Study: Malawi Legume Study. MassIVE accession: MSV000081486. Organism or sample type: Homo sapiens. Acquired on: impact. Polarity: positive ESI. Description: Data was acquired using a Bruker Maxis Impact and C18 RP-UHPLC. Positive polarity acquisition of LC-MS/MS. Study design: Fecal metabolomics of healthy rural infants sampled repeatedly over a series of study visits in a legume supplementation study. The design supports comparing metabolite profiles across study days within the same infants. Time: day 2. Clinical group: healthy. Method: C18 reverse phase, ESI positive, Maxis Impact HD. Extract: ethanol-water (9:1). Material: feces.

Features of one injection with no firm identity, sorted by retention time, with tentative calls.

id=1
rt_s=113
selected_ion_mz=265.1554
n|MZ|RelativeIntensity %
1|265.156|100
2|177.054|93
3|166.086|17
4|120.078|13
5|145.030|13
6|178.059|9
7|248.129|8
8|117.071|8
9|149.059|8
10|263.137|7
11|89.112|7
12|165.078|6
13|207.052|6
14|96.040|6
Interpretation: Ion C14H21N2O3+, likely [M+H]+ of C14H20N2O3; structure open. Confidence 0.82.
Structure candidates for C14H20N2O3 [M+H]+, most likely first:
Feruloylputrescine, COc1cc(C=CC(=O)NCCCCN)ccc1O: 0.45
COc1ccc(C=CC(=O)NCCCCN)cc1O: 0.05
none of these: 0.50
Peak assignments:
117.071 C9H9+ (C5H12N2O3 lost)
149.059 C9H9O2+ (C5H12N2O lost)
166.086 C9H12NO2+ (C5H9NO lost)
177.054 C10H9O3+ (C4H12N2 lost)
248.129 C14H18NO3+ (NH3 lost)
265.156 C14H21N2O3+ precursor

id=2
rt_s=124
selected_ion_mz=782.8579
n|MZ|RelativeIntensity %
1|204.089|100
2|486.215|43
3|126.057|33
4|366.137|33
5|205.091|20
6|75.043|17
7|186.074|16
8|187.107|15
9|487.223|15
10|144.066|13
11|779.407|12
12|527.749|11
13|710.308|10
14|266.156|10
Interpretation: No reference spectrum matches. Formula: undetermined. Fragments with one fitting formula: 144.066 C6H10NO3+, 75.043 C3H7O2+.

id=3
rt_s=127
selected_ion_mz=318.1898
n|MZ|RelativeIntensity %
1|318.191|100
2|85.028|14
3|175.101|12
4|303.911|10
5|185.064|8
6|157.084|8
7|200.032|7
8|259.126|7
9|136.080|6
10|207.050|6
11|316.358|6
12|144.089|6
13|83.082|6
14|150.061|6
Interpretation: Composition C15H28NO6+; not identified further. A better scan would help confirm this.

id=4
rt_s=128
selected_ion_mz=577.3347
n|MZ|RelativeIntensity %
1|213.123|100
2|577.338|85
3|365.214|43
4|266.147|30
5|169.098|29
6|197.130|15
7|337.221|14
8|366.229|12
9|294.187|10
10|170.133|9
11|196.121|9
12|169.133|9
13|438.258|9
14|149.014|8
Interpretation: Ion C28H45N6O7+, likely [M+H]+ of C28H44N6O7; structure open. Likely class: Polypeptides. A better scan would help confirm this. Confidence 0.90.
Structure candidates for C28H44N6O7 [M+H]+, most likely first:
CC(N)C(=O)N1CCCC1C(=O)N1CCCC1C(=O)NC(C(=O)N1CCCC1C(=O)N1CCCC1C(=O)O)C(C)C (in silico): 0.17
none of these: 0.83
Peak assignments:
169.098 C8H13N2O2+
169.133 C9H17N2O+
197.130 C10H17N2O2+
213.123 C10H17N2O3+
266.147 C8H20N5O5+
294.187 C20H24NO+
438.258 C22H36N3O6+ (C6H9N3O lost)
577.338 C28H45N6O7+ precursor

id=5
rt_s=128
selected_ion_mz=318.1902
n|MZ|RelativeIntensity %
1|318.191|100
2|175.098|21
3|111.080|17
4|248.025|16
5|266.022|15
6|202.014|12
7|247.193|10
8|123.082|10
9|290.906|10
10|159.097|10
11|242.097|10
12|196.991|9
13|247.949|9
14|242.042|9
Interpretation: Composition C15H28NO6+; not identified further. A better scan would help confirm this.

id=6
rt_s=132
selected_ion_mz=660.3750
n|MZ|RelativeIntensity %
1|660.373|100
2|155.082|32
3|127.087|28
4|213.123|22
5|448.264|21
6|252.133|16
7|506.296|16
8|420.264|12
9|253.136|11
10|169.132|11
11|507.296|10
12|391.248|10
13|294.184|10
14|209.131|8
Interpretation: Ion C32H50N7O8+, likely [M+H]+ of C32H49N7O8; structure open. Likely class: Polypeptides. A better scan would help confirm this. Confidence 0.81.
Structure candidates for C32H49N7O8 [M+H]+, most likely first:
CC(C)C(NC(=O)C1CCCN1C(=O)C1CCCN1C(=O)C1CCCN1C(=O)CN)C(=O)N1CCCC1C(=O)N1CCCC1C(=O)O (in silico): 0.12
none of these: 0.88
Peak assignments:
127.087 C6H11N2O+
155.082 C7H11N2O2+
209.131 C16H17+
213.123 C10H17N2O3+
294.184 C20H24NO+
420.264 C26H34N3O2+
660.373 C32H50N7O8+ precursor

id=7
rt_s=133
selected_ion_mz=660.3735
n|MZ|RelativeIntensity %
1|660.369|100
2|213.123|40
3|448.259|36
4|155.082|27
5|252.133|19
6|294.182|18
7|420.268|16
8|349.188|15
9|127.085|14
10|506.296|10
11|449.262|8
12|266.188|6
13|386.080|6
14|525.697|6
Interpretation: Ion C32H50N7O8+, likely [M+H]+ of C32H49N7O8; structure open. Likely class: Polypeptides. A better scan would help confirm this. Confidence 0.86.
Structure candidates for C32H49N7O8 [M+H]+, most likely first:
CC(C)C(NC(=O)C1CCCN1C(=O)C1CCCN1C(=O)C1CCCN1C(=O)CN)C(=O)N1CCCC1C(=O)N1CCCC1C(=O)O (in silico): 0.12
none of these: 0.88
Peak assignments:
155.082 C7H11N2O2+
213.123 C10H17N2O3+
294.182 C15H24N3O3+
660.369 C32H50N7O8+ precursor

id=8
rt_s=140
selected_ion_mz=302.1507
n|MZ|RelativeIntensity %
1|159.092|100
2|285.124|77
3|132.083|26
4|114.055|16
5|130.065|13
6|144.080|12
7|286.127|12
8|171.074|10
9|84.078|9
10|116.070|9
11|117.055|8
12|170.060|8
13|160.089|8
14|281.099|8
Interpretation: [M+H]+ of C16H19N3O3; a weak lead is trp-pro, NC(Cc1c[nH]c2ccccc12)C(=O)N1CCCC1C(=O)O or something close to it. Likely class: Carboxylic acids and derivatives. Confidence 0.51.
Structure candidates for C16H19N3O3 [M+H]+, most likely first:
trp-pro, NC(Cc1c[nH]c2ccccc12)C(=O)N1CCCC1C(=O)O: 0.51
NC(Cc1cc2ccccc2[nH]1)C(=O)N1CCCC1C(=O)O: 0.08
none of these: 0.41
Peak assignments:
114.055 C5H8NO2+ (C11H12N2O lost)
116.070 C5H10NO2+ (C11H10N2O lost)
117.055 C5H9O3+ (C11H11N3 lost)
130.065 C9H8N+ (C7H12N2O3 lost)
144.080 C10H10N+ (C6H10N2O3 lost)
159.092 C10H11N2+ (C6H9NO3 lost)
170.060 C11H8NO+ (C5H12N2O2 lost)
285.124 C16H17N2O3+ (NH3 lost)

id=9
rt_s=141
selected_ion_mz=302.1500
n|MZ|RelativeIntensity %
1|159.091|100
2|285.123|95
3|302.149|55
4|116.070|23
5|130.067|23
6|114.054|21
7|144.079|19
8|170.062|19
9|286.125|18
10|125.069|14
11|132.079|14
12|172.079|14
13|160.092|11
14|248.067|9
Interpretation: [M+H]+ of C16H19N3O3; a weak lead is trp-pro, NC(Cc1c[nH]c2ccccc12)C(=O)N1CCCC1C(=O)O or something close to it. A better scan would help confirm this. Confidence 0.69.
Structure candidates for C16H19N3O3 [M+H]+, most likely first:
trp-pro, NC(Cc1c[nH]c2ccccc12)C(=O)N1CCCC1C(=O)O: 0.40
NC(Cc1cc2ccccc2[nH]1)C(=O)N1CCCC1C(=O)O: 0.04
none of these: 0.56
Peak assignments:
114.054 C5H8NO2+ (C11H12N2O lost)
116.070 C5H10NO2+ (C11H10N2O lost)
159.091 C10H11N2+ (C6H9NO3 lost)
285.123 C16H17N2O3+ (NH3 lost)
302.149 C16H20N3O3+ precursor

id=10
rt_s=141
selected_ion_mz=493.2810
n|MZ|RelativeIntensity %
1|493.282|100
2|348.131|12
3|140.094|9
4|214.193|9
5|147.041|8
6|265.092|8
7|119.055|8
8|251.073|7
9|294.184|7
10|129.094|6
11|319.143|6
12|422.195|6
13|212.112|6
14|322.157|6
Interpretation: Ion C28H37N4O4+, likely [M+H]+ of C28H36N4O4; structure open. A better scan would help confirm this. Confidence 0.81.
Structure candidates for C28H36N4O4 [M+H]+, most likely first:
O=C1C2c3cc(ccc3OC2c2ccc(O)cc2)C2CC(O)=NCCCN1CCCCNCCCN2: 0.22
O=C1CC2NCCCNCCCCN(CCCN1)C(=O)C=Cc1ccc(O)c(c1)Oc1ccc2cc1: 0.12
O=C1CC2NCCCNCCCCN(CCCN1)C(=O)C1c3c(cccc32)OC1c1ccc(O)cc1: 0.12
none of these: 0.54
Peak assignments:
147.041 C4H7N2O4+
265.092 C11H13N4O4+
294.184 C20H24NO+ (C8H13N3O3 lost)
319.143 C20H19N2O2+ (C8H18N2O2 lost)
493.282 C28H37N4O4+ precursor

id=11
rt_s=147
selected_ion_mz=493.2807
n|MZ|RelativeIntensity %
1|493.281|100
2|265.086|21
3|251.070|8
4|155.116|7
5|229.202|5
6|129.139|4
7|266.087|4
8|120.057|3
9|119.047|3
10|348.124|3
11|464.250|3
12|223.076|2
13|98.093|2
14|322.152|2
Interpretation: [M+H]+ of C28H36N4O4; a weak lead is O=C1CC2NCCCNCCCCN(CCCN1)C(=O)C1c3c(cccc32)OC1c1ccc(O)cc1 or something close to it. Confidence 0.51.
Structure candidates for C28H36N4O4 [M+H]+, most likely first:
O=C1C2c3cc(ccc3OC2c2ccc(O)cc2)C2CC(O)=NCCCN1CCCCNCCCN2: 0.27
O=C1CC2NCCCNCCCCN(CCCN1)C(=O)C=Cc1ccc(O)c(c1)Oc1ccc2cc1: 0.15
O=C1CC2NCCCNCCCCN(CCCN1)C(=O)C1c3c(cccc32)OC1c1ccc(O)cc1: 0.14
none of these: 0.44
Peak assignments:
129.139 C7H17N2+
223.076 C15H11O2+
229.202 C11H25N4O+
251.070 C16H11O3+
265.086 C17H13O3+
348.124 C21H18NO4+ (C7H19N3 lost)
493.281 C28H37N4O4+ precursor

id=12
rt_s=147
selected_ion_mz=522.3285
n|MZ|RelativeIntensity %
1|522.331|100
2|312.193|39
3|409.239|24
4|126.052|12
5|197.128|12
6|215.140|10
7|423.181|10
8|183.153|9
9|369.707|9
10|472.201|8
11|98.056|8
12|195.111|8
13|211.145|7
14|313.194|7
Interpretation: Ion C26H44N5O6+, likely [M+H]+ of C26H43N5O6; structure open. Likely class: Polypeptides. A better scan would help confirm this. Confidence 0.93.
Structure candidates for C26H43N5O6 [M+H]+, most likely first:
CCC(C)C(N)C(=O)N1CCCC1C(=O)N1CCCC1C(=O)N1CCCC1C(=O)NC(C(=O)O)C(C)C (in silico): 0.08
CC(C)CC(N)C(=O)N1CCCC1C(=O)N1CCCC1C(=O)N1CCCC1C(=O)NC(C(=O)O)C(C)C (in silico): 0.07
none of these: 0.85
Peak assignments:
197.128 C10H17N2O2+
211.145 C11H19N2O2+
215.140 C10H19N2O3+
312.193 C15H26N3O4+
522.331 C26H44N5O6+ precursor

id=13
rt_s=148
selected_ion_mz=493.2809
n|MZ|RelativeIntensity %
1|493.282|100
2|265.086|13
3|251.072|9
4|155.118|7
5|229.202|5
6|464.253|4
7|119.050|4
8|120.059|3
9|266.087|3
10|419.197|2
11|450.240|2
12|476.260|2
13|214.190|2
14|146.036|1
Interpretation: [M+H]+ of C28H36N4O4; a weak lead is O=C1C2c3cc(ccc3OC2c2ccc(O)cc2)C2CC(O)=NCCCN1CCCCNCCCN2 or something close to it. Confidence 0.51.
Structure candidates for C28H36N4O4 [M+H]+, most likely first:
O=C1C2c3cc(ccc3OC2c2ccc(O)cc2)C2CC(O)=NCCCN1CCCCNCCCN2: 0.35
O=C1CC2NCCCNCCCCN(CCCN1)C(=O)C=Cc1ccc(O)c(c1)Oc1ccc2cc1: 0.12
O=C1CC2NCCCNCCCCN(CCCN1)C(=O)C1c3c(cccc32)OC1c1ccc(O)cc1: 0.11
O=C1CC2NCCCCNCCCN(CCCN1)C(=O)C1c3cc2ccc3OC1c1ccc(O)cc1: 0.06
none of these: 0.36
Peak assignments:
119.050 C8H7O+
146.036 C7H4N3O+
155.118 C8H15N2O+
214.190 C11H24N3O+
229.202 C11H25N4O+
251.072 C16H11O3+
265.086 C17H13O3+
419.197 C25H27N2O4+ (C3H10N2 lost)
450.240 C26H32N3O4+ (C2H5N lost)
464.253 C27H34N3O4+ (CH3N lost)
493.282 C28H37N4O4+ precursor

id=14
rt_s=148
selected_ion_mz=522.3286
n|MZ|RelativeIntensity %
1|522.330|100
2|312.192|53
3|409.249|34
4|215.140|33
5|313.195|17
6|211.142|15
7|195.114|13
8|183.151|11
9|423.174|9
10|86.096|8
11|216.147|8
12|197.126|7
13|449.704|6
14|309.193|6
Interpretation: Ion C26H44N5O6+, likely [M+H]+ of C26H43N5O6; structure open. Likely class: Polypeptides. A better scan would help confirm this. Confidence 0.93.
Structure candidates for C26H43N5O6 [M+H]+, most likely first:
CCC(C)C(N)C(=O)N1CCCC1C(=O)N1CCCC1C(=O)N1CCCC1C(=O)NC(C(=O)O)C(C)C (in silico): 0.08
CC(C)CC(N)C(=O)N1CCCC1C(=O)N1CCCC1C(=O)N1CCCC1C(=O)NC(C(=O)O)C(C)C (in silico): 0.07
none of these: 0.85
Peak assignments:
86.096 C5H12N+
195.114 C10H15N2O2+
197.126 C5H17N4O4+
211.142 C6H19N4O4+
215.140 C10H19N2O3+
309.193 C15H25N4O3+
312.192 C15H26N3O4+
409.249 C25H33N2O3+ (CH11N3O3 lost)
522.330 C26H44N5O6+ precursor

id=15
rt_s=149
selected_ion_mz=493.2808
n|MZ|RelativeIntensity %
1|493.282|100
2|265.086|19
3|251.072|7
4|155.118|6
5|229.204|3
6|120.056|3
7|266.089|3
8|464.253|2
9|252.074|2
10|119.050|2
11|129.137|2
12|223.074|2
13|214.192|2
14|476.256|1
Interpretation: [M+H]+ of C28H36N4O4; a weak lead is O=C1CC2NCCCNCCCCN(CCCN1)C(=O)C1c3c(cccc32)OC1c1ccc(O)cc1 or something close to it. Confidence 0.51.
Structure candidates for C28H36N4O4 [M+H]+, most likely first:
O=C1C2c3cc(ccc3OC2c2ccc(O)cc2)C2CC(O)=NCCCN1CCCCNCCCN2: 0.27
O=C1CC2NCCCNCCCCN(CCCN1)C(=O)C=Cc1ccc(O)c(c1)Oc1ccc2cc1: 0.15
O=C1CC2NCCCNCCCCN(CCCN1)C(=O)C1c3c(cccc32)OC1c1ccc(O)cc1: 0.14
none of these: 0.44
Peak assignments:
119.050 C8H7O+
120.056 C6H6N3+
129.137 C7H17N2+
155.118 C8H15N2O+
214.192 C11H24N3O+
251.072 C16H11O3+
265.086 C17H13O3+
464.253 C27H34N3O4+ (CH3N lost)
476.256 C28H34N3O4+ (NH3 lost)
493.282 C28H37N4O4+ precursor
